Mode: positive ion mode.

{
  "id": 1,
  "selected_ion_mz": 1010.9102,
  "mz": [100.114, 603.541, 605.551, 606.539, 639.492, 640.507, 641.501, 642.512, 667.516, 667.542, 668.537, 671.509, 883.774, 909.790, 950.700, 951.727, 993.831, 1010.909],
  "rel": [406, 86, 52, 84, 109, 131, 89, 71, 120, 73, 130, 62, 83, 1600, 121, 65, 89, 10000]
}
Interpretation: Ion formula probably C65H120NO6+. A better scan would help confirm this. RT 10.7 min.
Peaks: 642.512: C40H68NO5+; 883.774: C57H103O6+; 909.790: C59H105O6+; 1010.909: C65H120NO6+ precursor

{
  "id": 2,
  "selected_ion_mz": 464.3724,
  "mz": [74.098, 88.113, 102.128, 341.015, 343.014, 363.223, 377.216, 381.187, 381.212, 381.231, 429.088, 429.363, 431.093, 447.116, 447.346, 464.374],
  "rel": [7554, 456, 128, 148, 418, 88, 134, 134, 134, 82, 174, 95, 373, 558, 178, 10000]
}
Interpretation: Ion formula probably C28H50NO4+. A better scan would help confirm this. RT 11.4 min.

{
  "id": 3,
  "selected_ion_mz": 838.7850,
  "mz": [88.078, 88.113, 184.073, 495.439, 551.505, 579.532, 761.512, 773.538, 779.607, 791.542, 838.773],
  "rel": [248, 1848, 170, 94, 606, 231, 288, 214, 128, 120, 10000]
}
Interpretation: Ion formula probably C52H104NO6+. A better scan would help confirm this. RT 10.0 min.

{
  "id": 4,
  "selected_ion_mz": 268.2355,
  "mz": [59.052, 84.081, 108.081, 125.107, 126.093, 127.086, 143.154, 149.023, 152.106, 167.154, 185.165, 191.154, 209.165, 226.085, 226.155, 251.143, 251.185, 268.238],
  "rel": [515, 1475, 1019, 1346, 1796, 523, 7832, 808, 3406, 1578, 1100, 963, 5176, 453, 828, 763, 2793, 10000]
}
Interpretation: By mass alone: 143.154 C8H19N2+. RT 12.0 min.

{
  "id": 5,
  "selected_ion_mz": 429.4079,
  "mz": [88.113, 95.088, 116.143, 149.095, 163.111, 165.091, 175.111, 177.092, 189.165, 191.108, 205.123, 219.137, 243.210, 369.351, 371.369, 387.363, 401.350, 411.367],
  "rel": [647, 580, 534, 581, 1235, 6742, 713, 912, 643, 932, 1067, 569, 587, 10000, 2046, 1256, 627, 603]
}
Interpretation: Ion formula probably C30H53O+. A better scan would help confirm this. RT 10.9 min.
Peaks: 163.111: C11H15O+; 175.111: C12H15O+; 189.165: C14H21+; 243.210: C18H27+; 369.351: C27H45+ (C3H8O lost); 371.369: C27H47+ (C3H6O lost); 387.363: C27H47O+ (C3H6 lost)

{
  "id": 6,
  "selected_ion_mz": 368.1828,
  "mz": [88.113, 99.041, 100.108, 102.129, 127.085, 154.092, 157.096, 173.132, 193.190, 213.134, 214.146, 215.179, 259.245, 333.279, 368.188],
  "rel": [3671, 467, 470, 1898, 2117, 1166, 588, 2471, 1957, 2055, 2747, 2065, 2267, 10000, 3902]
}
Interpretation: By mass alone: 173.132 C13H17+, 102.129 C6H16N+, 88.113 C5H14N+. RT 10.6 min.

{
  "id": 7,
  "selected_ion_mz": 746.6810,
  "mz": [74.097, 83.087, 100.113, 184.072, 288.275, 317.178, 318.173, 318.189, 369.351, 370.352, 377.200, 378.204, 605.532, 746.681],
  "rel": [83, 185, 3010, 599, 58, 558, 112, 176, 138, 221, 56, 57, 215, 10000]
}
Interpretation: Ion formula probably C51H88NO2+. RT 10.4 min.
Peaks: 369.351: C27H45+; 605.532: C42H69O2+; 746.681: C51H88NO2+ precursor

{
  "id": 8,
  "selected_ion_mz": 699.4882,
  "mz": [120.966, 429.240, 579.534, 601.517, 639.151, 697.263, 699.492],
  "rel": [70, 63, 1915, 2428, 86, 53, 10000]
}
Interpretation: Formula candidates: C39H73O6P2+ (score 0.18, explains 80%). RT 14.0 min.

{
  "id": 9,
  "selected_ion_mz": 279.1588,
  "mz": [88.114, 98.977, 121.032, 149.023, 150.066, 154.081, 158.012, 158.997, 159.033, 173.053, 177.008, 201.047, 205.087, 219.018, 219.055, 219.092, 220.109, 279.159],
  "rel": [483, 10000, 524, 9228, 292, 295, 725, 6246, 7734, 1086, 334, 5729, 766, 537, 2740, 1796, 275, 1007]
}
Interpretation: Likely calcium adduct ion: CaC10H27N2O4+. RT 11.0 min.

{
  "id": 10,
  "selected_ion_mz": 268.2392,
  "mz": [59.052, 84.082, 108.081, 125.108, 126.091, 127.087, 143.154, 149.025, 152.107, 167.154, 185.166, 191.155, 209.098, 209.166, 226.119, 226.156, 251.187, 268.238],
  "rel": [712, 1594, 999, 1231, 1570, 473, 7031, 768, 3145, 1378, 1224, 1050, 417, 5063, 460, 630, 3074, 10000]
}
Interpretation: Neutral losses: C3H9N to 209.166. By mass alone: 143.154 C8H19N2+, 127.087 C6H11N2O+, 125.108 C7H13N2+, 108.081 C7H10N+, 84.082 C5H10N+. Formula candidates: C15H30N3O+ (score 0.42, explains 62%). RT 15.9 min.

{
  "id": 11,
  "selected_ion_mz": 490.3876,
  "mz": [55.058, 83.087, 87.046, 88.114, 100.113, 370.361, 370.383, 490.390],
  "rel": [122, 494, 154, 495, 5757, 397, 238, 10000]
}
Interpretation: Composition C30H52NO4+; not identified further. A better scan would help confirm this. RT 10.7 min.

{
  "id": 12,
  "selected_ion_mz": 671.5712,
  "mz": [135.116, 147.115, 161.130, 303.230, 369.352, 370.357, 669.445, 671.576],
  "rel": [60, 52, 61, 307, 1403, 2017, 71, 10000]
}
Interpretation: A weak lead: CE 18:2, C45H76O2, [M+Na]+. RT 11.1 min.

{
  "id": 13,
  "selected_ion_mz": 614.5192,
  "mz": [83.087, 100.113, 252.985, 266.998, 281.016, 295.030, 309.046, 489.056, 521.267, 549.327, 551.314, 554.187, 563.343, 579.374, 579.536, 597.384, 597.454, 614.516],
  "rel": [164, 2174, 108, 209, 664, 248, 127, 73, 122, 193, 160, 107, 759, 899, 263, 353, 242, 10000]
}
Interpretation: By mass alone: 100.113 C6H14N+, 83.087 C6H11+. RT 11.7 min.

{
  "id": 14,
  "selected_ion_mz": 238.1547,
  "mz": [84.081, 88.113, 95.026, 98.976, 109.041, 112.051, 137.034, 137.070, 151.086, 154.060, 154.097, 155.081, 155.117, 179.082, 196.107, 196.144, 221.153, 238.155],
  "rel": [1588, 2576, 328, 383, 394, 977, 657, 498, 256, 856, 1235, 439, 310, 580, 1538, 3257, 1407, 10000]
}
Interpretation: Ion formula probably C12H20N3O2+. Another ion of the same compound would help confirm this. RT 16.6 min.
Peaks: 84.081: C5H10N+; 109.041: C5H5N2O+; 112.051: C4H6N3O+; 137.034: C6H5N2O2+; 137.070: C7H9N2O+; 151.086: C8H11N2O+ (C4H9NO lost); 154.060: C6H8N3O2+ (C6H12 lost); 154.097: C7H12N3O+ (C5H8O lost); 155.081: C7H11N2O2+ (C5H9N lost); 155.117: C8H15N2O+ (C4H5NO lost); 179.082: C9H11N2O2+ (C3H9N lost); 196.107: C9H14N3O2+ (C3H6 lost); 196.144: C10H18N3O+ (C2H2O lost); 221.153: C12H19N3O+•; 238.155: C12H20N3O2+ precursor

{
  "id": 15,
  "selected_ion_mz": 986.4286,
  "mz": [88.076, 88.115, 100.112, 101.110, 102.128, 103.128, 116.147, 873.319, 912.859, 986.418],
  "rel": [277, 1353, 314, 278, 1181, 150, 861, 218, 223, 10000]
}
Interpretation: By mass alone: 102.128 C6H16N+, 100.112 C6H14N+, 88.076 C4H10NO+. RT 10.4 min.

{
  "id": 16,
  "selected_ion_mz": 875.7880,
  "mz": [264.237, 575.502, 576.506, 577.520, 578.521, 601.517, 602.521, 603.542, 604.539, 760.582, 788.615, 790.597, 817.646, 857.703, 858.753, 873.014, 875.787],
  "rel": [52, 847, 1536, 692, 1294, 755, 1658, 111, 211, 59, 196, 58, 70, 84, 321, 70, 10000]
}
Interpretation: Ion formula probably C55H104NO6+. What was isolated is the M+1 isotope of that ion. RT 12.8 min.

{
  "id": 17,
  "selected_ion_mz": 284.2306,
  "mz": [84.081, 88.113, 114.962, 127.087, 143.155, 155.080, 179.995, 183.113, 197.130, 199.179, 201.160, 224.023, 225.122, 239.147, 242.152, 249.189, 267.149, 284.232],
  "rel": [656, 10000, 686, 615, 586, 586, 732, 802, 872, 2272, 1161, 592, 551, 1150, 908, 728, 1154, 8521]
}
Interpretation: By mass alone: 143.155 C8H19N2+, 88.113 C5H14N+, 84.081 C5H10N+. RT 12.7 min.

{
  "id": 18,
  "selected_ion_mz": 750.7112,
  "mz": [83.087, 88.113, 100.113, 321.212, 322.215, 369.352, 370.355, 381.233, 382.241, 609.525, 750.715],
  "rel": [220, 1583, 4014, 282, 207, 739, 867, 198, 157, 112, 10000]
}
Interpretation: By mass alone: 100.113 C6H14N+, 88.113 C5H14N+. RT 10.9 min.

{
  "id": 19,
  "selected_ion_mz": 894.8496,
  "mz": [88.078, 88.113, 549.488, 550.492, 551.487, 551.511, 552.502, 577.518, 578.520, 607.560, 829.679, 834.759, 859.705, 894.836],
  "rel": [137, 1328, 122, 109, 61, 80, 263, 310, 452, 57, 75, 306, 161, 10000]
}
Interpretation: Ion formula probably C56H112NO6+. A better scan would help confirm this. RT 10.5 min.

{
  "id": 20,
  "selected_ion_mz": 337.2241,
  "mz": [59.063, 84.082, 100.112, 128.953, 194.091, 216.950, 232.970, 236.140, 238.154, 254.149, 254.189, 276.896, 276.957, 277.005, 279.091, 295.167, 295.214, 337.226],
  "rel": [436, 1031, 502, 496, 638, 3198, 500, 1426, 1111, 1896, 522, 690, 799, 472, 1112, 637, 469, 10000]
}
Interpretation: Neutral losses: C2H2O to 295.214. By mass alone: 100.112 C6H14N+, 84.082 C5H10N+. RT 16.1 min.

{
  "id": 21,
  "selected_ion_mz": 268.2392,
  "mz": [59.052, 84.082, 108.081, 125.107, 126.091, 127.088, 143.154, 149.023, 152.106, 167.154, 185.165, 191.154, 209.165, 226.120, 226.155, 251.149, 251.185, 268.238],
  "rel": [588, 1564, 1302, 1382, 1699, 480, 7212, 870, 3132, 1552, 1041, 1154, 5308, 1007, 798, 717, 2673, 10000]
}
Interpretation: Neutral losses: C3H9N to 209.165. By mass alone: 167.154 C10H19N2+, 143.154 C8H19N2+, 125.107 C7H13N2+, 108.081 C7H10N+. Formula candidates: C15H30N3O+ (score 0.41, explains 58%). RT 14.8 min.

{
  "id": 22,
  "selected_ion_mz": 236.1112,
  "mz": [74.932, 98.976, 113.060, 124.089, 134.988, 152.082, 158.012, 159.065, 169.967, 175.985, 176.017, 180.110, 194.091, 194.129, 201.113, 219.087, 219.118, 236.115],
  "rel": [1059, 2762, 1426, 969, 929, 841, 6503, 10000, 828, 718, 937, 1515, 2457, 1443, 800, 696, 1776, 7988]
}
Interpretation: Likely triacetin, CC(=O)OCC(COC(C)=O)OC(C)=O or a close isomer (C9H14O6, [M+NH4]+). RT 13.7 min.

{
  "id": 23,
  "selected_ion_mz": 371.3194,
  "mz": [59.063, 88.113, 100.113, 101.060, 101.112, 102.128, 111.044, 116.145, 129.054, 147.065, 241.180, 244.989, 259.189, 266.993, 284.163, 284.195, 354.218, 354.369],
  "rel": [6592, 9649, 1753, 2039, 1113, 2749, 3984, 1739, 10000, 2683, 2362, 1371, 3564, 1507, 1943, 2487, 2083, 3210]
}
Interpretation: Ion C22H43O4+, likely [M+H]+ of C22H42O4; structure open. RT 12.3 min.

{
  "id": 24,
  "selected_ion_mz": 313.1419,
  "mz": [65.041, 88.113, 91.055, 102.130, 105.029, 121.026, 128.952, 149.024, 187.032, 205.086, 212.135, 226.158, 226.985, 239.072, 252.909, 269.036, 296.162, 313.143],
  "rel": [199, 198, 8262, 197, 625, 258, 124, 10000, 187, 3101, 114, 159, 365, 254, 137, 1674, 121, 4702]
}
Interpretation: Likely Benzyl butyl phthalate, CCCCOC(=O)c1ccccc1C(=O)OCc1ccccc1 or a close isomer (C19H20O4, [M+H]+). Likely class: Benzene and substituted derivatives. RT 11.6 min.
Peaks: 91.055: C7H7+; 149.024: C8H5O3+; 205.086: C12H13O3+; 313.143: C19H21O4+ precursor
Ranked candidates for C19H20O4 [M+H]+: Benzyl butyl phthalate, CCCCOC(=O)c1ccccc1C(=O)OCc1ccccc1 (0.44); other (0.56)

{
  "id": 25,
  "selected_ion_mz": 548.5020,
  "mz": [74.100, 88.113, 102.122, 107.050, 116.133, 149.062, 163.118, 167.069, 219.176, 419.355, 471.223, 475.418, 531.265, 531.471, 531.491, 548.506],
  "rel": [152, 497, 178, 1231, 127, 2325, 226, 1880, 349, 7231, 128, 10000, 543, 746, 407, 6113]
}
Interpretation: Likely Irganox 1076, CCCCCCCCCCCCCCCCCCOC(=O)CCc1cc(C(C)(C)C)c(O)c(C(C)(C)C)c1 or a close isomer (C35H62O3, [M+NH4]+). Likely class: Fatty Acyls. RT 11.0 min.
Peaks: 107.050: C7H7O+; 419.355: C27H47O3+; 475.418: C31H55O3+ (C4H11N lost); 548.506: C35H66NO3+ precursor
Ranked candidates for C35H62O3 [M+NH4]+: Irganox 1076, CCCCCCCCCCCCCCCCCCOC(=O)CCc1cc(C(C)(C)C)c(O)c(C(C)(C)C)c1 (0.45); octadecyl 3-(2,3-ditert-butyl-4-hydroxyphenyl)propanoate, CCCCCCCCCCCCCCCCCCOC(=O)CCc1ccc(O)c(C(C)(C)C)c1C(C)(C)C (0.03); other (0.52)

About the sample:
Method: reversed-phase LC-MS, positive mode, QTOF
Run type: pooled QC
Data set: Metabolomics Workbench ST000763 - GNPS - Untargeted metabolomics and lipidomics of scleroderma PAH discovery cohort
